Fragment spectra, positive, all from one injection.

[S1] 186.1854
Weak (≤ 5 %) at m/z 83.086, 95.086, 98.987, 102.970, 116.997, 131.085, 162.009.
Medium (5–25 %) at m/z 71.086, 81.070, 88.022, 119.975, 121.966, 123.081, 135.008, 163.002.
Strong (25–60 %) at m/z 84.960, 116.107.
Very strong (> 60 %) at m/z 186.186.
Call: Likely formula C11H23NO ([M+H]+, ion C11H24NO+). tR 4.9 min.

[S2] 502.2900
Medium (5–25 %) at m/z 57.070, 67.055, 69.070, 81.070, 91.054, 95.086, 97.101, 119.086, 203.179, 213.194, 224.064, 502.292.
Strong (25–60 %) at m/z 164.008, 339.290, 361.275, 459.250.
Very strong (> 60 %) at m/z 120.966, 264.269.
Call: Probably LPE 18:1, C23H46NO7P, as [M+Na]+. Confidence 0.73. tR 4.9 min.
Peaks: 502.292 C23H46NNaO7P+ (precursor); 459.250 C21H41NaO7P+ (C2H5N lost); 339.290 C21H39O3+; 264.269 C18H34N+; 203.179 C15H23+; 164.008 C2H8NNaO4P+; 119.086 C9H11+; 97.101 C7H13+; 95.086 C7H11+; 91.054 C7H7+; 81.070 C6H9+; 69.070 C5H9+; 67.055 C5H7+; 57.070 C4H9+

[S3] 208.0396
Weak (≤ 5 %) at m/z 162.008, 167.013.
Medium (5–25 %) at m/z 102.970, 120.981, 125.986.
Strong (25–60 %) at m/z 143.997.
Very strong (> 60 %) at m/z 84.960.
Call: Reads as calcium adduct ion (CaC7H10N3O2+). Confidence 0.80. tR 4.9 min.

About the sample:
Source: Homo sapiens
Mass spectrometer: Q Exactive
Preparation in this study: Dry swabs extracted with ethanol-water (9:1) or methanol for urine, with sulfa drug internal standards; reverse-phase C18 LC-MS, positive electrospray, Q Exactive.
Run details: method: C18 positive ESI, Q Exactive
Data set: Amerindians UrbanizationGradient
